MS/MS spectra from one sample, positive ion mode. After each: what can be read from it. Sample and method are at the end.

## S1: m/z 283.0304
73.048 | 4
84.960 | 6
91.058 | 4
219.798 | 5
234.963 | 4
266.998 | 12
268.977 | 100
Reads as inorganic or metal-containing ion. Retention 210 s.

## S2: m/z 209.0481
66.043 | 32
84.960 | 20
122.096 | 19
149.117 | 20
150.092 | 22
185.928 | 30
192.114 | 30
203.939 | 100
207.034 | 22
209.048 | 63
Reads as inorganic or metal-containing ion. A better scan would help confirm this. Retention 200 s.

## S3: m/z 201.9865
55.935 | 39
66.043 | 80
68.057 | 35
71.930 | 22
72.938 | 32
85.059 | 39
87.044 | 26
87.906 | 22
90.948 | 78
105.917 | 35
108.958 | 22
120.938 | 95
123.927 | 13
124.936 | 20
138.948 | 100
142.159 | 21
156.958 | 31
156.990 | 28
Reads as inorganic or metal-containing ion. Retention 203 s.

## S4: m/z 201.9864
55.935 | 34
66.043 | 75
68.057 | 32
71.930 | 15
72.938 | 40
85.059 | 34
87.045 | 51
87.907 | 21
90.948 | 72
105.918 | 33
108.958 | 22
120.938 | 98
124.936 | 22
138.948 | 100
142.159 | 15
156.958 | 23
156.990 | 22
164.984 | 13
Reads as inorganic or metal-containing ion. Retention 208 s.

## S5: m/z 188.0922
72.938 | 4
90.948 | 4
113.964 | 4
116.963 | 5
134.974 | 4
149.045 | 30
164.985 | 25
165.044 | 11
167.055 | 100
Reads as siloxane background ion. Retention 201 s.

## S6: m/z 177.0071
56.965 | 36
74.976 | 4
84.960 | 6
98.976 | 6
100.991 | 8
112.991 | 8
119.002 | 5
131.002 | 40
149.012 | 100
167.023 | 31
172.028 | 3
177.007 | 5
Likely calcium adduct ion: CaC4H9O5+. Retention 205 s.

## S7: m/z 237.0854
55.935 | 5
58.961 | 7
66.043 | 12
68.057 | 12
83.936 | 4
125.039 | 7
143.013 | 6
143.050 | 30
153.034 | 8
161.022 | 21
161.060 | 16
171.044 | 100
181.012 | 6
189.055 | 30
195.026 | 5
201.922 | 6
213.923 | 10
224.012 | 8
Likely calcium adduct ion: CaC11H19NS+. Retention 201 s.

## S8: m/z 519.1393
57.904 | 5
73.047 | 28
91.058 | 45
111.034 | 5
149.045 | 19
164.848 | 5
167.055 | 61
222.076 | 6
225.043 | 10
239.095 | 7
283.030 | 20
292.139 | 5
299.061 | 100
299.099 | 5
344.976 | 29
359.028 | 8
Reads as siloxane background ion. Retention 203 s.

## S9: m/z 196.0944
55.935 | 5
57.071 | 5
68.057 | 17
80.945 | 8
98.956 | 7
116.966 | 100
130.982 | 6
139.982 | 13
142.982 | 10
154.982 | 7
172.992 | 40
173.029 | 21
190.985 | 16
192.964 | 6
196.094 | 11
The ion is C8H15NNaO3+. This ion alone may not settle the call. Much of the strong signal is not assigned to this ion. Retention 204 s.

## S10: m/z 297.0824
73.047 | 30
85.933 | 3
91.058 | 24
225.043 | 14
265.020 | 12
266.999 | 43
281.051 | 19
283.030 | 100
Likely iron adduct ion: FeC10H25O4S+. Retention 203 s.

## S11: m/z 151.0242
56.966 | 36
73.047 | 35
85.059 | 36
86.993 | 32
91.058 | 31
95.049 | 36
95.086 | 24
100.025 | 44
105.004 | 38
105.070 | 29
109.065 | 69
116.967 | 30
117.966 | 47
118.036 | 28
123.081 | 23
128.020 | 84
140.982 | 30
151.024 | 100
Formula: undetermined. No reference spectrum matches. Retention 212 s.

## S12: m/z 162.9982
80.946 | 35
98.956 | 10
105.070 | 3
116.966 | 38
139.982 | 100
Reads as inorganic or metal-containing ion. Retention 207 s.

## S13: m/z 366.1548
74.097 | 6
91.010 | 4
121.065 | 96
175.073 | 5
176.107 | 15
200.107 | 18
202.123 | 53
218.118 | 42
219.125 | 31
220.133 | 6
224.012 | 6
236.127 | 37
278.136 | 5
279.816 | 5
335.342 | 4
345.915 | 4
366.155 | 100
Ranked ion formulas (unconfirmed): C18H24NO7+ (53% of fragment height). Assuming C18H24NO7+: main product ions: 220.133 C13H18NO2+, 218.118 C13H16NO2+, 202.123 C13H16NO+, 200.107 C13H14NO+, 176.107 C11H14NO+, 121.065 C8H9O+. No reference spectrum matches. Retention 208 s.

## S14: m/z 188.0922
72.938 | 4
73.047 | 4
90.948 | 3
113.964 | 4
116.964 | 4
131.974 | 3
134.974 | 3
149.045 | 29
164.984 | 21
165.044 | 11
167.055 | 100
Reads as siloxane background ion. Retention 207 s.

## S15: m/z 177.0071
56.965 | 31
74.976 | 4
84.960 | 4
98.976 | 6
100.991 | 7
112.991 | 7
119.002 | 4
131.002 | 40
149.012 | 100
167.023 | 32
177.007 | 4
Likely calcium adduct ion: CaC4H9O5+. Retention 211 s.

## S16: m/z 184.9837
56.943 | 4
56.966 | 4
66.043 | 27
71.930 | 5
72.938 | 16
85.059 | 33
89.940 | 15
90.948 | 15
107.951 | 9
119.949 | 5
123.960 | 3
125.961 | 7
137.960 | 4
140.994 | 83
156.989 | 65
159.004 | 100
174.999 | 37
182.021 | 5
Mass differences fit CO to 156.989, CO2 to 140.994. Formula: undetermined. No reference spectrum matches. Retention 206 s.

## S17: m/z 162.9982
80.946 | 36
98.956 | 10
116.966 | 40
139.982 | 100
Reads as inorganic or metal-containing ion. Retention 202 s.

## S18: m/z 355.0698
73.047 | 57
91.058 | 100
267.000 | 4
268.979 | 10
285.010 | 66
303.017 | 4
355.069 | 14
Reads as siloxane background ion. Retention 206 s.

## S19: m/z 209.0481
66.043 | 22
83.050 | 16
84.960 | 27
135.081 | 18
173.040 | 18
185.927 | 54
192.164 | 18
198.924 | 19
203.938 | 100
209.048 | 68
Reads as inorganic or metal-containing ion. A better scan would help confirm this. Retention 212 s.

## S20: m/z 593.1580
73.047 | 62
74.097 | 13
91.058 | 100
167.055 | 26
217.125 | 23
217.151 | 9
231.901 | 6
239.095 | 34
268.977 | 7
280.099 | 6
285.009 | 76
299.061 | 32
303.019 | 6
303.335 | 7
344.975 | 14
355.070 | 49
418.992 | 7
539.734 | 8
Reads as siloxane background ion. Retention 203 s.

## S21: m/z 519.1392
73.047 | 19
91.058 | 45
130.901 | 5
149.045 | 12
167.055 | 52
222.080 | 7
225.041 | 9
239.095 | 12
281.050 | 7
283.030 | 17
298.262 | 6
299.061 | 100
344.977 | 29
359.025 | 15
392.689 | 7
Reads as siloxane background ion. Retention 208 s.

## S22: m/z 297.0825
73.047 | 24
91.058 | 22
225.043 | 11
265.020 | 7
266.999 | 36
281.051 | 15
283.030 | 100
Likely iron adduct ion: FeC10H25O4S+. Retention 209 s.

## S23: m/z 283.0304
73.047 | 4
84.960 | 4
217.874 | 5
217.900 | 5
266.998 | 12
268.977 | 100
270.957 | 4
Reads as inorganic or metal-containing ion. Retention 205 s.

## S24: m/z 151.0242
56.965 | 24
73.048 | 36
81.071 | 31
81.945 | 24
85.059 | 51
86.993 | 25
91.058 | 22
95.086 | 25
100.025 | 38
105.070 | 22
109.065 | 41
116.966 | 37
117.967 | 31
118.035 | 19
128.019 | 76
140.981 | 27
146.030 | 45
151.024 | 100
Formula: undetermined. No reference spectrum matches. Retention 201 s.

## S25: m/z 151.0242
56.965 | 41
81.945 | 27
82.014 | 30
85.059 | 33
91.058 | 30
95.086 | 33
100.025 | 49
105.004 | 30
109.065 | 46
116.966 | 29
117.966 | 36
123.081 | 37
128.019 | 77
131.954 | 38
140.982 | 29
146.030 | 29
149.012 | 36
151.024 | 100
Formula: undetermined. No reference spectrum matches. Retention 207 s.

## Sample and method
Organism or sample type: Rivularia sp.
Instrument: Q Exactive HF
Preparation in this study: Methanol extract or standards injected on Kinetex C18 micro-flow column (150x1 mm) with water/acetonitrile 0.1% formic acid gradient; post-column ammonium acetate make-up and chymotrypsin infusion; Q Exactive HF, positive mode.
Material: cyanobacterial biofilm crude extract
Study: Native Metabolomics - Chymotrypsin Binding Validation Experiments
Tags: Native Metabolomics, Protease Binder, Protein-Metabolite Interaction
